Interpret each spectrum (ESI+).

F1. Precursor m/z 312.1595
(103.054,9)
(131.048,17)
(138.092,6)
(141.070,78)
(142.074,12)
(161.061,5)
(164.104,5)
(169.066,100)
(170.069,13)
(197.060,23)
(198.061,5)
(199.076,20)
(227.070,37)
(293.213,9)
Composition C19H22NO3+; not identified further. Likely class: Benzodioxoles. Retention time: 6.6 min.
Assigned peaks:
- 227.070: C14H11O3+ (C5H11N lost)
- 199.076: C13H11O2+ (C6H11NO lost)
- 197.060: C13H9O2+ (C6H13NO lost)
- 141.070: C11H9+ (C8H13NO3 lost)
- 138.092: C8H12NO+ (C11H10O2 lost)
- 131.048: C9H7O+ (C10H15NO2 lost)
- 103.054: C8H7+

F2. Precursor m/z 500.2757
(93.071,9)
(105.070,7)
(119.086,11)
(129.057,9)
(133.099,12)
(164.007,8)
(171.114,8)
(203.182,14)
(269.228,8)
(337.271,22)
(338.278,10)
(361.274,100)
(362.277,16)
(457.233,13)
Probably LPE 18:2, C23H44NO7P, as [M+Na]+. This scan alone may not settle the call. Retention time: 6.7 min.
Assigned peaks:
- 457.233: C21H39NaO7P+ (C2H5N lost)
- 337.271: C19H38NaO3+ (C4H6NO4P lost)
- 119.086: C9H11+
- 105.070: C8H9+

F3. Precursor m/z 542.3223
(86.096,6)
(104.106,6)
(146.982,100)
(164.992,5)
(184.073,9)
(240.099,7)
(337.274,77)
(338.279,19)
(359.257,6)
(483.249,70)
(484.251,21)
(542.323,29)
Likely formula C26H50NO7P ([M+Na]+, ion C26H50NNaO7P+). Likely class: Glycerophospholipids. Retention time: 6.7 min.
Assigned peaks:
- 542.323: C26H50NNaO7P+ precursor
- 483.249: C23H41NaO7P+ (C3H9N lost)
- 337.274: C21H37O3+
- 164.992: C2H7NaO5P+
- 146.982: C2H5NaO4P+
- 104.106: C5H14NO+
- 86.096: C5H12N+

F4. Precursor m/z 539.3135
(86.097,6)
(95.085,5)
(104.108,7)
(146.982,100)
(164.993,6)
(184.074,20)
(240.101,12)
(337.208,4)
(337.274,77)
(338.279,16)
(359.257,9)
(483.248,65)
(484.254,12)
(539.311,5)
Fragments with one fitting formula: 95.085 C7H11+, 86.097 C5H12N+. Retention time: 6.7 min.

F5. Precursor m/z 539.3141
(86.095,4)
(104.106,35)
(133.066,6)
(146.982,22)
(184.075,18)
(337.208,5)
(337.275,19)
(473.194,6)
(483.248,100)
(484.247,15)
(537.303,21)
Ion formula probably C29H48O7P+. This ion alone may not settle the call. Retention time: 6.9 min.

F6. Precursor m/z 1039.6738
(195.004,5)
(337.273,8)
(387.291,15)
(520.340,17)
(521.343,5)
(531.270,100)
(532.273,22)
Ion formula probably C52H101N2O14P2+. This scan alone may not settle the call. Some main peaks are unassigned, so the spectrum may be mixed. Retention time: 6.9 min.

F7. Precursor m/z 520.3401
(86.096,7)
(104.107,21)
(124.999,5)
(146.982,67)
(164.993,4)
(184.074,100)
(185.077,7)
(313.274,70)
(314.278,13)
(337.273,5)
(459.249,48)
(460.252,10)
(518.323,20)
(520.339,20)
A weak lead: LPC 18:2, C26H50NO7P, [M+H]+. Retention time: 6.9 min.
Assigned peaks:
- 520.339: C26H51NO7P+ precursor
- 337.273: C21H37O3+ (C5H14NO4P lost)
- 313.274: C19H37O3+
- 124.999: C2H6O4P+
- 104.107: C5H14NO+
- 86.096: C5H12N+

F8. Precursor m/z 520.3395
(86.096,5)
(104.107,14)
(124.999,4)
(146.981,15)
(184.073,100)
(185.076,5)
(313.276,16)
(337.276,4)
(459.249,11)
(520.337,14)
A weak lead: LPC 18:2, C26H50NO7P, [M+H]+. Retention time: 6.9 min.
Assigned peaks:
- 124.999: C2H6O4P+
- 104.107: C5H14NO+
- 86.096: C5H12N+

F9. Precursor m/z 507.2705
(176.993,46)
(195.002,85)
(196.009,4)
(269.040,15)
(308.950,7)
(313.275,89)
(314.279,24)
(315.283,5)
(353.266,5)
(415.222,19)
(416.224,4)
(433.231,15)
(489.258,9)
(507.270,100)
Probably LPG 16:0, C22H45O9P, as [M+Na]+. Retention time: 7.1 min.
Assigned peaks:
- 507.270: C22H45NaO9P+ precursor
- 489.258: C22H43NaO8P+ (H2O lost)
- 433.231: C19H39NaO7P+ (C3H6O2 lost)
- 415.222: C19H37NaO6P+ (C3H8O3 lost)
- 353.266: C19H38NaO4+ (C3H7O5P lost)
- 313.275: C19H37O3+ (C3H8NaO6P lost)
- 269.040: C6H15NaO8P+
- 195.002: C3H9NaO6P+
- 176.993: C3H7NaO5P+

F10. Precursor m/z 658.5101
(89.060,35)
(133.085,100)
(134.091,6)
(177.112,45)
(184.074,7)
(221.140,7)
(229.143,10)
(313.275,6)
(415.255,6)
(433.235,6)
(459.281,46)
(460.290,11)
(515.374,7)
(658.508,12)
Likely formula C33H68O11 ([M+NH4]+, ion C33H72NO11+). Likely class: Organooxygen compounds. Retention time: 8.1 min.
Structure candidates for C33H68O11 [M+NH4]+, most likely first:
- CCCCCCCCCCCC(C)OCCOCCOCCOCCOCCOCCOCCOCCOCCOCCO: 0.13
- C13-Alcohol-10-ethoxylate, CCCCCCCCCCCCCOCCOCCOCCOCCOCCOCCOCCOCCOCCOCCO: 0.11
- none of these: 0.76
Assigned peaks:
- 658.508: C33H72NO11+ precursor
- 459.281: C20H43O11+ (C13H29N lost)
- 415.255: C18H39O10+
- 229.143: C12H21O4+
- 177.112: C8H17O4+
- 133.085: C6H13O3+
- 89.060: C4H9O2+

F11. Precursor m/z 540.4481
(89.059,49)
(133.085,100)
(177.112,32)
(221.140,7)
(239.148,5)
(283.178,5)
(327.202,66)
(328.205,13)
[M+NH4]+ of C28H58O8; a weak lead is CCCCCCCCCCCCCCOCCOCCOCCOCCOCCOCCOCCO or something close to it. Likely class: Organooxygen compounds. Retention time: 8.5 min.
Structure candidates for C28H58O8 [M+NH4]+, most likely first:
- CCCCCCCCCCCCCCOCCOCCOCCOCCOCCOCCOCCO: 0.59
- none of these: 0.41
Assigned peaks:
- 327.202: C14H31O8+
- 239.148: C10H23O6+

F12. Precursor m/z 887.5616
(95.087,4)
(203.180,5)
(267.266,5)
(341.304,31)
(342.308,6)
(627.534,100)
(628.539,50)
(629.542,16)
Probably PI 36:1, C45H85O13P, as [M+Na]+. This ion alone may not settle the call. Retention time: 9.0 min.
Assigned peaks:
- 341.304: C21H41O3+
- 203.180: C15H23+

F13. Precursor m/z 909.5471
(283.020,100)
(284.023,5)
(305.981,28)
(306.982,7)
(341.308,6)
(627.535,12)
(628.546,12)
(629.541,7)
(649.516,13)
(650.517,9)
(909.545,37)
Likely formula C47H83O13P ([M+Na]+, ion C47H83NaO13P+). Retention time: 9.3 min.

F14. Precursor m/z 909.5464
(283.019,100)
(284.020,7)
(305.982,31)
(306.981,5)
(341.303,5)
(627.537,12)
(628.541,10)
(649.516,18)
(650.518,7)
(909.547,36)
Likely formula C47H83O13P ([M+Na]+, ion C47H83NaO13P+). Likely class: Glycerophospholipids. Retention time: 9.4 min.
Assigned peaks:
- 909.547: C47H83NaO13P+ precursor
- 627.537: C41H71O4+
- 306.981: C7H9NaO10P+
- 283.019: C6H13NaO9P+

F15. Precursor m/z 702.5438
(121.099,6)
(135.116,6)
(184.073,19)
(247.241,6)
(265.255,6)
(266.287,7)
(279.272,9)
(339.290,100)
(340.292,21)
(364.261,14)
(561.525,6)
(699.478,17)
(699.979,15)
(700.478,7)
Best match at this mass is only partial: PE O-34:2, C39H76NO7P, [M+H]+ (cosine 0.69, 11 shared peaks). Fragments with one fitting formula: 135.116 C10H15+. Retention time: 9.5 min.

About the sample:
Source given for the study: food metagenome
Instrument: maXis
Method: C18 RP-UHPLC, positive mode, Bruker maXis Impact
Food type: Flavored_pasta
Material: rotini, boiled
Extract: ethanol
Setting: food
Project: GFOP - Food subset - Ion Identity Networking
